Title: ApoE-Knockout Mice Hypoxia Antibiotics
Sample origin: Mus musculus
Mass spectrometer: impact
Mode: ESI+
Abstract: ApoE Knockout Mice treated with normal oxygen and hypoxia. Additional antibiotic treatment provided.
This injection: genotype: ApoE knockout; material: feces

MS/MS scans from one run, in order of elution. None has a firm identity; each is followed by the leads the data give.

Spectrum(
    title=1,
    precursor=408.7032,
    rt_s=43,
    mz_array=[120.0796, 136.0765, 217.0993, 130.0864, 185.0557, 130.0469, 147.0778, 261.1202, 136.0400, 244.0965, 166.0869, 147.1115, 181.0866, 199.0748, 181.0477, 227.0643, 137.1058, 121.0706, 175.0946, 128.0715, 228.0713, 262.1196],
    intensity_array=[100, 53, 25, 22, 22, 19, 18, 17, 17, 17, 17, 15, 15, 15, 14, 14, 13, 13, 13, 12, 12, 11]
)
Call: By mass alone: 136.0765 C8H10NO+, 128.0715 C6H10NO2+. No confident formula. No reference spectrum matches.

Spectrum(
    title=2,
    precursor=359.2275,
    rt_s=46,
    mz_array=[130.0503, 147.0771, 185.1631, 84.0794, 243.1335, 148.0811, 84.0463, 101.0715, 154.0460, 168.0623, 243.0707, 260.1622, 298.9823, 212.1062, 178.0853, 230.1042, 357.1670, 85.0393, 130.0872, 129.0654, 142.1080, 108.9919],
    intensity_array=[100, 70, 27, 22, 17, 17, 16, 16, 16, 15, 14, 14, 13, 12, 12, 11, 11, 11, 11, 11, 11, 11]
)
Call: Likely formula C16H30N4O5 ([M+H]+, ion C16H31N4O5+). A better scan would help confirm this. (p = 0.84).
Annotated peaks: 85.0393 = C3H5N2O+; 101.0715 = C4H9N2O+; 129.0654 = C5H9N2O2+; 130.0503 = C5H8NO3+; 130.0872 = C6H12NO2+; 147.0771 = C5H11N2O3+; 168.0623 = C3H10N3O5+ loss of C13H21N; 178.0853 = C8H10N4O+•; 212.1062 = C14H14NO+ loss of C2H17N3O4; 230.1042 = C13H14N2O2+•; 243.1335 = C11H19N2O4+ loss of C5H12N2O
Chance of each structure for C16H30N4O5 [M+H]+: Val-Leu-Gln, CC(C)CC(NC(=O)C(N)C(C)C)C(=O)NC(CCC(N)=O)C(=O)O, p=24%; Val-Ile-Gln, CCC(C)C(NC(=O)C(N)C(C)C)C(=O)NC(CCC(N)=O)C(=O)O, p=9%; none of these, p=67%

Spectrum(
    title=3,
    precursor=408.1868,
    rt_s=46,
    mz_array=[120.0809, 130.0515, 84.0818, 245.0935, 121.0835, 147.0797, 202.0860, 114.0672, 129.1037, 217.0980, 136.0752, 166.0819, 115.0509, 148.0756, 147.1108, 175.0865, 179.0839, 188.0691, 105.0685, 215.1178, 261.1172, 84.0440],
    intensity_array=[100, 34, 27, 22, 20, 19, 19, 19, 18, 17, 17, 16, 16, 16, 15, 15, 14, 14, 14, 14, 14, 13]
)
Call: Neutral losses: C12H20O10 to 84.0818. By mass alone: 120.0809 C8H10N+, 84.0818 C5H10N+, 84.0440 C4H6NO+. No confident formula. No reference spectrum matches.

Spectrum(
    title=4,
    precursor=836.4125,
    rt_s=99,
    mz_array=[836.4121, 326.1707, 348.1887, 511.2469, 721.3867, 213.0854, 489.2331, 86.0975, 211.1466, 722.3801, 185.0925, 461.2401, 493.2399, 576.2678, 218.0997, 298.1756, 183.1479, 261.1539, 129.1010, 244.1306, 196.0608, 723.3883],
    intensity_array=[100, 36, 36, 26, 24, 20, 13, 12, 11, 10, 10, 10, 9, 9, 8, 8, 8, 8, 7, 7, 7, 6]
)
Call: By mass alone: 86.0975 C5H12N+. No confident formula. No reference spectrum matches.

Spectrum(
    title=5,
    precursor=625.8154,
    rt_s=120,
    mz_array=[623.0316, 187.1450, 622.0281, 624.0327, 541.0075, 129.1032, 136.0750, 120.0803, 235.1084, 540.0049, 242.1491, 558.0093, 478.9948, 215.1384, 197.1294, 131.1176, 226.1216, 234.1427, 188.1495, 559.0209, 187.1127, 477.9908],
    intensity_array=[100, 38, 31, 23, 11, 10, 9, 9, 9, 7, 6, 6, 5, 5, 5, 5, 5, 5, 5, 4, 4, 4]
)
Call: By mass alone: 129.1032 C6H13N2O+, 120.0803 C8H10N+. No confident formula. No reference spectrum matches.

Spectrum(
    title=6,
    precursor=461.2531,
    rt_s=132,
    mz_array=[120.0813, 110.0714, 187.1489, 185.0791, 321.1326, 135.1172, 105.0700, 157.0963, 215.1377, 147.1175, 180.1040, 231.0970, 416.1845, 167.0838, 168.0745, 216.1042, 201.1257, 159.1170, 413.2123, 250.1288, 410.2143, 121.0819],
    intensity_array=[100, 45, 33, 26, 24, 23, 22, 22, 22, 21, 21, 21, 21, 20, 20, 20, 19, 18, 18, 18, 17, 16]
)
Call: By mass alone: 159.1170 C12H15+, 147.1175 C11H15+, 135.1172 C10H15+, 120.0813 C8H10N+, 105.0700 C8H9+. No confident formula. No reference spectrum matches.

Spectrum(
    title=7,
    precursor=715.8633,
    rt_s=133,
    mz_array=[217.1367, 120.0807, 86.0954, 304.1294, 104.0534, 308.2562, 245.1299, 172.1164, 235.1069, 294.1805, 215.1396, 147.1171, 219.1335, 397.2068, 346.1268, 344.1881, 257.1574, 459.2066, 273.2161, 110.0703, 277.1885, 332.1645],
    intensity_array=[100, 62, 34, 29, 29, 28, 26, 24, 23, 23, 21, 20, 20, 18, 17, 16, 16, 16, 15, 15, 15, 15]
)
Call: By mass alone: 147.1171 C11H15+, 120.0807 C8H10N+. No confident formula. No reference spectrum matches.

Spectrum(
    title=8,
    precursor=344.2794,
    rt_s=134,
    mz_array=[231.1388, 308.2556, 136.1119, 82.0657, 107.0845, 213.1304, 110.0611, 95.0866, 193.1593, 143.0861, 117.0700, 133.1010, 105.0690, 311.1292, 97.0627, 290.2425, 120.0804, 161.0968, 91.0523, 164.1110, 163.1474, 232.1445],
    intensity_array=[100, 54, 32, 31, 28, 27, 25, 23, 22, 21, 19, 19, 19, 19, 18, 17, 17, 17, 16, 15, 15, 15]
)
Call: Best ion formula, uncertain: C19H38NO4+.

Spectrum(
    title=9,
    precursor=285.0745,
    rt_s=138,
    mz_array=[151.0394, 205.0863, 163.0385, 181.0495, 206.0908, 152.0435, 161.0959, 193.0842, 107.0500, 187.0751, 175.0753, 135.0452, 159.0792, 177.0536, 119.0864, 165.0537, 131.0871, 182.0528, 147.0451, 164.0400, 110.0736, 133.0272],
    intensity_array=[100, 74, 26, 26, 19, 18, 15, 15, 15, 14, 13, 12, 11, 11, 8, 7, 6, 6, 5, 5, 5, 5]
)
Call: Best ion formula, uncertain: C16H13O5+. (p = 0.77).
Annotated peaks: 107.0500 = C7H7O+ loss of C9H6O4; 135.0452 = C8H7O2+ loss of C8H6O3; 147.0451 = C9H7O2+ loss of C7H6O3; 151.0394 = C8H7O3+ loss of C8H6O2; 163.0385 = C9H7O3+ loss of C7H6O2; 165.0537 = C9H9O3+ loss of C7H4O2; 181.0495 = C9H9O4+ loss of C7H4O; 187.0751 = C12H11O2+ loss of C4H2O3

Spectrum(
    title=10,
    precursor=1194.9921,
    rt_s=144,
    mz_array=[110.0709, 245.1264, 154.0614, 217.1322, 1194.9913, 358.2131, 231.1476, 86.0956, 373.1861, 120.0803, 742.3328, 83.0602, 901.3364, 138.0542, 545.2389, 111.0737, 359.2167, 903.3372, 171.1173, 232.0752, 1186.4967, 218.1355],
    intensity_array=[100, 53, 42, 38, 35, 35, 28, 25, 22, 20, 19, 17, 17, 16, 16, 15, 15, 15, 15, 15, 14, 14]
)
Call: By mass alone: 171.1173 C13H15+, 120.0803 C8H10N+, 110.0709 C5H8N3+, 86.0956 C5H12N+, 83.0602 C4H7N2+. No confident formula. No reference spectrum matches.

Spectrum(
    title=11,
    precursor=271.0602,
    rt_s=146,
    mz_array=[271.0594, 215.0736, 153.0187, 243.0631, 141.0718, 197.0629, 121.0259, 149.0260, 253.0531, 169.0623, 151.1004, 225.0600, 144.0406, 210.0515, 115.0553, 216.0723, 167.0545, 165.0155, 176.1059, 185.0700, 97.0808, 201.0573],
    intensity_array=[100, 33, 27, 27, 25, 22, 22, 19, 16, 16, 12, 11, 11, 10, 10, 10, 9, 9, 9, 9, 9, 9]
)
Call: The ion is C15H11O5+.

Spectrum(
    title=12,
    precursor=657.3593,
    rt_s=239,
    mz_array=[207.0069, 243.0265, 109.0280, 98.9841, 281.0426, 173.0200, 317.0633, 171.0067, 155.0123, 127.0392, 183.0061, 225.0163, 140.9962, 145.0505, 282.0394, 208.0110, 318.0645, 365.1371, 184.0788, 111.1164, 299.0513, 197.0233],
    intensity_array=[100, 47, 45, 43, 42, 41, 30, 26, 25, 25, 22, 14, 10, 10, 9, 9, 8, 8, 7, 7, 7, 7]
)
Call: By mass alone: 111.1164 C8H15+. No confident formula. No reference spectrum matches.

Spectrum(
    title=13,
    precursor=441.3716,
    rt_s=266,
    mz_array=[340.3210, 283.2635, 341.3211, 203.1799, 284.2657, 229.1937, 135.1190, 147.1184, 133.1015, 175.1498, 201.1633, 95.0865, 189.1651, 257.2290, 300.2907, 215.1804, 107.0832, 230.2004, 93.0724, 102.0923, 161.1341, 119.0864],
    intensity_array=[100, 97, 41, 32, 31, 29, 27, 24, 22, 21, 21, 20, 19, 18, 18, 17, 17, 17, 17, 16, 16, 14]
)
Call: The ion is C30H49O2+.

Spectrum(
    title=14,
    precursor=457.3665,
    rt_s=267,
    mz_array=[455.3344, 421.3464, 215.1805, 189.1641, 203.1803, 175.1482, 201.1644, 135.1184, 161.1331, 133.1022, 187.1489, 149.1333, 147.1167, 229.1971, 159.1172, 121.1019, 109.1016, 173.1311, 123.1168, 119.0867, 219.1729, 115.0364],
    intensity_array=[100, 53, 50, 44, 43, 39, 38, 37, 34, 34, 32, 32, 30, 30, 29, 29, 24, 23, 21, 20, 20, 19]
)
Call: Likely formula C30H48O3 ([M+H]+, ion C30H49O3+). (p = 0.82).
Annotated peaks: 109.1016 = C8H13+; 121.1019 = C9H13+; 123.1168 = C9H15+; 133.1022 = C10H13+; 147.1167 = C11H15+; 149.1333 = C11H17+; 159.1172 = C12H15+; 161.1331 = C12H17+; 175.1482 = C13H19+; 187.1489 = C14H19+; 189.1641 = C14H21+; 201.1644 = C15H21+; 203.1803 = C15H23+; 215.1805 = C16H23+; 421.3464 = C30H45O+ loss of 2 H2O
Chance of each structure for C30H48O3 [M+H]+: Soyasapogenol E, CC1(C)CC(=O)C2(C)CCC3(C)C(=CCC4C5(C)CCC(O)C(C)(CO)C5CCC43C)C2C1, p=4%; CC1CCC2(OC=O)CCC3(C)C(=CCC4C5(C)CCC(O)C(C)(C)C5CCC43C)C2C1C, p=4%; 16-Deoxysaikogenin F, CC1(C)CCC23CCC4(C)C5(C)CCC6C(C)(CO)C(O)CCC6(C)C5C=CC4(OC2)C3C1, p=3%; none of these, p=89%

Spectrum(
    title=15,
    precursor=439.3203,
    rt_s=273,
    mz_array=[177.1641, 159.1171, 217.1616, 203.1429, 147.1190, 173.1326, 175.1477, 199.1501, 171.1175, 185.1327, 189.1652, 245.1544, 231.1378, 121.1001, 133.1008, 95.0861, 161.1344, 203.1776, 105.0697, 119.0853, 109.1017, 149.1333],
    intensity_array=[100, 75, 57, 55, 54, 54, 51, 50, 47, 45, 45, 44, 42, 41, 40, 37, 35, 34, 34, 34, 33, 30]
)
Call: Best ion formula, uncertain: C29H43O3+. (p = 0.55).
Annotated peaks: 95.0861 = C7H11+; 105.0697 = C8H9+; 109.1017 = C8H13+; 119.0853 = C9H11+; 133.1008 = C10H13+; 149.1333 = C11H17+; 159.1171 = C12H15+; 171.1175 = C13H15+; 173.1326 = C13H17+; 175.1477 = C13H19+; 177.1641 = C13H21+; 185.1327 = C14H17+; 203.1429 = C14H19O+; 231.1378 = C15H19O2+; 245.1544 = C16H21O2+ loss of C13H22O

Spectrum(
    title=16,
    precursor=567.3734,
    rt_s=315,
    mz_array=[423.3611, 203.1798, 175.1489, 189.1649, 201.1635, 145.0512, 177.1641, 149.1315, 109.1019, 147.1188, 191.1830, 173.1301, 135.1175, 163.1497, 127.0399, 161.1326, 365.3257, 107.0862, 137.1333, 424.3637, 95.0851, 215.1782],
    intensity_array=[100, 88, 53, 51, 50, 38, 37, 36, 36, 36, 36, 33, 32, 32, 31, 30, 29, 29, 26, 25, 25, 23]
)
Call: By mass alone: 161.1326 C12H17+, 137.1333 C10H17+, 135.1175 C10H15+, 127.0399 C6H7O3+, 109.1019 C8H13+, 107.0862 C8H11+, 95.0851 C7H11+. No confident formula. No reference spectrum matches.

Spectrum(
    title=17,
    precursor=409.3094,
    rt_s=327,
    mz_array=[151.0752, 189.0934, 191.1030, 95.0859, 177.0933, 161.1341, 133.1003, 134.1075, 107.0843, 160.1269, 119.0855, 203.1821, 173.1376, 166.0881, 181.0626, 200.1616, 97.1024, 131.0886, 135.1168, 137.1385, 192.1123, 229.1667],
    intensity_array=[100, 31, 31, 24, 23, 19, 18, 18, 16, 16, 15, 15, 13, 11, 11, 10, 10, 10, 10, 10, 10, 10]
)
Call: Best ion formula, uncertain: C28H41O2+.

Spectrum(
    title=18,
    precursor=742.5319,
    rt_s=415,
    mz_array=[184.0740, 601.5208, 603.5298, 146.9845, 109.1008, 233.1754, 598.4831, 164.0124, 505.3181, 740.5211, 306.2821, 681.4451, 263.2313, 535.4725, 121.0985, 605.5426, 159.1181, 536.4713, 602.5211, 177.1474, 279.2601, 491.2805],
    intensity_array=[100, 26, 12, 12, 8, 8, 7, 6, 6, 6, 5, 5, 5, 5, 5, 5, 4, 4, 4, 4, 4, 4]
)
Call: Best ion formula, uncertain: C41H77NO8P+. A better scan would help confirm this. (p = 0.90).
Annotated peaks: 109.1008 = C8H13+; 146.9845 = C4H4O4P+; 184.0740 = C5H15NO4P+; 233.1754 = C12H25O4+; 535.4725 = C34H63O4+; 601.5208 = C39H69O4+ loss of C2H8NO4P

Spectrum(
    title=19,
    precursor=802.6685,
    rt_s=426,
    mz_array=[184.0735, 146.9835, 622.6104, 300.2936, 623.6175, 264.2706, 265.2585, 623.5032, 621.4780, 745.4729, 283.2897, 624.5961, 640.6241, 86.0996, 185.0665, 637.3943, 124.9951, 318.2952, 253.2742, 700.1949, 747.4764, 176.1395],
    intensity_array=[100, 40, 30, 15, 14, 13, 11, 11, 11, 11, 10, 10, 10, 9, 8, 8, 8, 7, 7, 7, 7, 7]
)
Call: Likely formula C46H92NO7P ([M+H]+, ion C46H93NO7P+). (p = 0.78).
Annotated peaks: 146.9835 = C4H4O4P+; 184.0735 = C5H15NO4P+; 622.6104 = C40H80NO3+ loss of C6H13O4P; 623.5032 = C34H72O7P+ loss of C12H21N; 624.5961 = C39H78NO4+ loss of C7H15O3P; 640.6241 = C40H82NO4+ loss of C6H11O3P
